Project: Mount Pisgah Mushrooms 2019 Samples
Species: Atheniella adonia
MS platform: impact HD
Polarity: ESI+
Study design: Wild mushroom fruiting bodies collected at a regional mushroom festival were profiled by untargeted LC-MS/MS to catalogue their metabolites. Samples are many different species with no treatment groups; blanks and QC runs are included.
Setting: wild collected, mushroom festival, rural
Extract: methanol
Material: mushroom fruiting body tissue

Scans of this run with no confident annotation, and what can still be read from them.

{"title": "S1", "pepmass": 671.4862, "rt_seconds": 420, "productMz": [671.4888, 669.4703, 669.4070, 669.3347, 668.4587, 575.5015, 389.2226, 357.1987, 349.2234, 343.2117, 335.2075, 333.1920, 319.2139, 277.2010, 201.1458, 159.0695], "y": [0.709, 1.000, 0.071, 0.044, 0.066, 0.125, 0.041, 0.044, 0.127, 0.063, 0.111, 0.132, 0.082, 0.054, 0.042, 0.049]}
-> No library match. Formula candidates: C36H67N2O9+ (71% of fragment height).

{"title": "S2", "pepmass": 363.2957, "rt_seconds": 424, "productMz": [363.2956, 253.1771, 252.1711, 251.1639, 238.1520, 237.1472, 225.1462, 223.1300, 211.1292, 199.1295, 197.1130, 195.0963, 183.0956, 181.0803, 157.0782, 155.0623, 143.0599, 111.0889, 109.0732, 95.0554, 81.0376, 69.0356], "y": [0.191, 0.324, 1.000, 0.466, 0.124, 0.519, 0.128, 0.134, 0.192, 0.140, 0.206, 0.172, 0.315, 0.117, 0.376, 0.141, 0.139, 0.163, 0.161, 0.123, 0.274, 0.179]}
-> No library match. No formula scored well. Fragments with one fitting formula: 143.0599 C9H7N2+.

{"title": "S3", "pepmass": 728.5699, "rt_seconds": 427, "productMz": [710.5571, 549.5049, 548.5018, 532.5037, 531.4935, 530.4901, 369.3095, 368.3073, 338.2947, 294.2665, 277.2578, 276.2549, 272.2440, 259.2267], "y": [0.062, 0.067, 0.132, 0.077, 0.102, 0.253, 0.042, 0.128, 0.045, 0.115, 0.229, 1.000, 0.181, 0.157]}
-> Tentative composition C41H78NO9+. A better scan would help confirm this.

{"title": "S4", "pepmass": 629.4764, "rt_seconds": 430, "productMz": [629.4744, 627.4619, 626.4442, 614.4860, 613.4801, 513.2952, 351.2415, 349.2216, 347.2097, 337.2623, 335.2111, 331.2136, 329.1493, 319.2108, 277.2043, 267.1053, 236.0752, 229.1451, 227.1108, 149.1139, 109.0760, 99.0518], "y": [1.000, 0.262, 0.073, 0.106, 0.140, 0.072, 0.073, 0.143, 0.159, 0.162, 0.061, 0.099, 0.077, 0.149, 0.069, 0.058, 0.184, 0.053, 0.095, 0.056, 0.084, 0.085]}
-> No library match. No formula scored well. Fragments with one fitting formula: 109.0760 C6H9N2+.

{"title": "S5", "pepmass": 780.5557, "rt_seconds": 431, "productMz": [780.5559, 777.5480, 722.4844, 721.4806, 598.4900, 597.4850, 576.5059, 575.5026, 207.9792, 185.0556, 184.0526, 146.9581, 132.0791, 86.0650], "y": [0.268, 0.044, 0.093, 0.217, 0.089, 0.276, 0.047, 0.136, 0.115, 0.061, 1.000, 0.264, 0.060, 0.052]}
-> Tentatively the lipid PC 36:5 (C44H78NO8P, [M+H]+). A better scan would help confirm this.
Peak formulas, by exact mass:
575.5026 = C37H67O4+
721.4806 = C41H70O8P+
780.5559 = C44H79NO8P+ precursor

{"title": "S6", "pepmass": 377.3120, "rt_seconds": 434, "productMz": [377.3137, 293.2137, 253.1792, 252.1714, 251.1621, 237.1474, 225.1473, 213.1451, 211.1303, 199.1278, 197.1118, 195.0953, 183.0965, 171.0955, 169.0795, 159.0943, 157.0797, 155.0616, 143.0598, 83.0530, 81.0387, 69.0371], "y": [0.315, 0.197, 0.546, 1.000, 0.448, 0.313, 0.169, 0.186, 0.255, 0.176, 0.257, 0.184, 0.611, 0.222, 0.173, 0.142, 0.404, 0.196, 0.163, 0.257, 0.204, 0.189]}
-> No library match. No formula scored well. Fragments with one fitting formula: 143.0598 C9H7N2+.

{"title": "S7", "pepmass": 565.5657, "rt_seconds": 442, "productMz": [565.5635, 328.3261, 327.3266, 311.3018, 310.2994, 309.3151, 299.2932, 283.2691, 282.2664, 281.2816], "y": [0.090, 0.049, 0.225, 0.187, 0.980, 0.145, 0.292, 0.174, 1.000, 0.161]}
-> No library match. Formula candidates: C36H73N2O2+ (57% of fragment height).

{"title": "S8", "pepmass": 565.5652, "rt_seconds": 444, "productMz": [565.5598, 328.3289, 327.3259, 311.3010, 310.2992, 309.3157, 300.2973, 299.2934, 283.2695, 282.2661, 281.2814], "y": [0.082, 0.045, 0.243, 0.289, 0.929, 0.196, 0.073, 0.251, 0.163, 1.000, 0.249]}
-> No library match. Formula candidates: C36H73N2O2+ (54% of fragment height).

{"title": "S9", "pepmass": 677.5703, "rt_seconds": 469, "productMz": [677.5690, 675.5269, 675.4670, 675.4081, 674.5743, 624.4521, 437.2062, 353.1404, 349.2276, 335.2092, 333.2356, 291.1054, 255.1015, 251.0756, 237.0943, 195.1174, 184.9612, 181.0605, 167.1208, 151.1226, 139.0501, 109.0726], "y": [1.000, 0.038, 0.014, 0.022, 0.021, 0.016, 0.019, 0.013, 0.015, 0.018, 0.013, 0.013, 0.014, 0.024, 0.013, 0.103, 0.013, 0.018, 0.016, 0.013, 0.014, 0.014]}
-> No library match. No formula scored well. Fragments with one fitting formula: 151.1226 C9H15N2+, 139.0501 C6H7N2O2+.

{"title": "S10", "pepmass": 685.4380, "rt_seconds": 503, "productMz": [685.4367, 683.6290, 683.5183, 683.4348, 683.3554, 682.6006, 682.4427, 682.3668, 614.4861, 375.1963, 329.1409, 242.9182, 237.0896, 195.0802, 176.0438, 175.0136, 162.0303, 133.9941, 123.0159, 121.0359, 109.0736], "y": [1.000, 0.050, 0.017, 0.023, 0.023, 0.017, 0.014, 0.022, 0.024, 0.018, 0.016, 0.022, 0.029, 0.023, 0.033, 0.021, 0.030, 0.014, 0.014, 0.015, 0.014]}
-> Tentative composition C42H63NaO4P+. Another ion of the same compound would help confirm this.

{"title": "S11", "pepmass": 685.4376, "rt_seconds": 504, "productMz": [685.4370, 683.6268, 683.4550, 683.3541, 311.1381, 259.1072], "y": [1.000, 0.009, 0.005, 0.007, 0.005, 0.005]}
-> Ion formula C42H63NaO4P+; adduct and structure open. Another ion of the same compound would help confirm this.

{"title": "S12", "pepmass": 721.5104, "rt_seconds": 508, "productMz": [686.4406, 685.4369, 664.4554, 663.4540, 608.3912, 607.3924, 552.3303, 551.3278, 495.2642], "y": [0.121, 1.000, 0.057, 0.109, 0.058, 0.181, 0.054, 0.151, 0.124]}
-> Tentative composition C44H70N2O4P+. Another ion of the same compound would help confirm this. Much of the strong signal is not assigned to this ion.

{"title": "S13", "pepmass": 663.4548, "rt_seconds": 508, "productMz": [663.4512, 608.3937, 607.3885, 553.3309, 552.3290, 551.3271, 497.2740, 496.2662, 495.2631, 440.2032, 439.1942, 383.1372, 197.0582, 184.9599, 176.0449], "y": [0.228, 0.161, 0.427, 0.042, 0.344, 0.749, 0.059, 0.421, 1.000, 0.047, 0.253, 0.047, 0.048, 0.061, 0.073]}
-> [M+H]+ of C42H63O4P, probably Tris(2,4-di-tert-butylphenyl)phosphate, CC(C)(C)c1ccc(OP(=O)(Oc2ccc(C(C)(C)C)cc2C(C)(C)C)Oc2ccc(C(C)(C)C)cc2C(C)(C)C)c(C(C)(C)C)c1. Class: Organic phosphoric acids and derivatives.
Peak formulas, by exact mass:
495.2631 = C30H40O4P+
551.3271 = C34H48O4P+
607.3885 = C38H56O4P+
663.4512 = C42H64O4P+ precursor
Chance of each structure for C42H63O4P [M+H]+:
Tris(2,4-di-tert-butylphenyl)phosphate, CC(C)(C)c1ccc(OP(=O)(Oc2ccc(C(C)(C)C)cc2C(C)(C)C)Oc2ccc(C(C)(C)C)cc2C(C)(C)C)c(C(C)(C)C)c1, p=0.83
other, p=0.17

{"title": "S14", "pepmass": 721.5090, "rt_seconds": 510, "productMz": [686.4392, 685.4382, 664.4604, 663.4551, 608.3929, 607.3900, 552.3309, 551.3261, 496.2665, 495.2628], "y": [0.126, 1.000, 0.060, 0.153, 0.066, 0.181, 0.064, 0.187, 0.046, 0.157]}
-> Tentative composition C44H70N2O4P+. Another ion of the same compound would help confirm this. Much of the strong signal is not assigned to this ion.

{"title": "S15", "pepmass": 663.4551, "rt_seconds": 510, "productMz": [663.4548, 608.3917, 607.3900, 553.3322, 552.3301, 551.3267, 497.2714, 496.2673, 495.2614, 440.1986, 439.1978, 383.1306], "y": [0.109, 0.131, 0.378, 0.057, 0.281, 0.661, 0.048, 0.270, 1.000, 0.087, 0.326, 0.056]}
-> Tentative composition C42H64O4P+. Another ion of the same compound would help confirm this.

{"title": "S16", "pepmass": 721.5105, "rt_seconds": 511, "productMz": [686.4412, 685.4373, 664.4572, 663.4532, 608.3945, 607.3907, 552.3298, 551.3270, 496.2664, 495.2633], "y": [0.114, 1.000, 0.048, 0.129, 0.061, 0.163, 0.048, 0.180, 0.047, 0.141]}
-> Tentative composition C44H70N2O4P+. Another ion of the same compound would help confirm this. Much of the strong signal is not assigned to this ion.

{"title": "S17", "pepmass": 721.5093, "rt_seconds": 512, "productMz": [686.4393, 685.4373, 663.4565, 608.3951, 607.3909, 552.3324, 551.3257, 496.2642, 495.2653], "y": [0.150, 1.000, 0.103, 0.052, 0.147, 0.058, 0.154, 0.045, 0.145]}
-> Tentative composition C44H70N2O4P+. Another ion of the same compound would help confirm this. Much of the strong signal is not assigned to this ion.

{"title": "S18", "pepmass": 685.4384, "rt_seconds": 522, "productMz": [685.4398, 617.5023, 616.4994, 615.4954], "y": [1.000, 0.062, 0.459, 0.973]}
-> Tentative composition C42H63NaO4P+. Another ion of the same compound would help confirm this. Much of the strong signal is not assigned to this ion.

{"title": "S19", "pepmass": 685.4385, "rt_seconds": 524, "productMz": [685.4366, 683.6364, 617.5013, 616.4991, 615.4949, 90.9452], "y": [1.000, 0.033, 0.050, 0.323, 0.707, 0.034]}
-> Tentative composition C42H63NaO4P+. Another ion of the same compound would help confirm this. Much of the strong signal is not assigned to this ion.

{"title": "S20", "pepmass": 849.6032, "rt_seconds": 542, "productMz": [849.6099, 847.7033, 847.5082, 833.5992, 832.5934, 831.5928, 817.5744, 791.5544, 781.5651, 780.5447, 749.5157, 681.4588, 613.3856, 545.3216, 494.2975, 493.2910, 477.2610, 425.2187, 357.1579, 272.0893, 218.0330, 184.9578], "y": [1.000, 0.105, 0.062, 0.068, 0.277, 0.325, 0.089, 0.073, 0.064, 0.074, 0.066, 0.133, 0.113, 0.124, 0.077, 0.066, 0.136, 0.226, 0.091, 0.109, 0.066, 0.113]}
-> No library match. No formula scored well. Losses from the precursor: H2O to 831.5928, CH4O to 817.5744.

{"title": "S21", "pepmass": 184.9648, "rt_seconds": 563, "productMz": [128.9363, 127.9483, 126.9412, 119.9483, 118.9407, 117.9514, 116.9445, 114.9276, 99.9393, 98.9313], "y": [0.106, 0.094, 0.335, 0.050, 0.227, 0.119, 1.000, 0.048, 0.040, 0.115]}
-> Likely inorganic or metal-containing ion.

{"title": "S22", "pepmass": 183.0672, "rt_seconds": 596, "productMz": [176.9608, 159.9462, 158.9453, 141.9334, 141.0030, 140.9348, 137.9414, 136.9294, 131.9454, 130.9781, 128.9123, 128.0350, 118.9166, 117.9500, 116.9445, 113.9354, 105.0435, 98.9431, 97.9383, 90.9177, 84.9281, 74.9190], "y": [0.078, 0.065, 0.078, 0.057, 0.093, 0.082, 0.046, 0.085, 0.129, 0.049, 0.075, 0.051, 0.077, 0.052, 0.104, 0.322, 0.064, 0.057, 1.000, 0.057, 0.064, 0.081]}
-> Likely inorganic or metal-containing ion. A better scan would help confirm this.
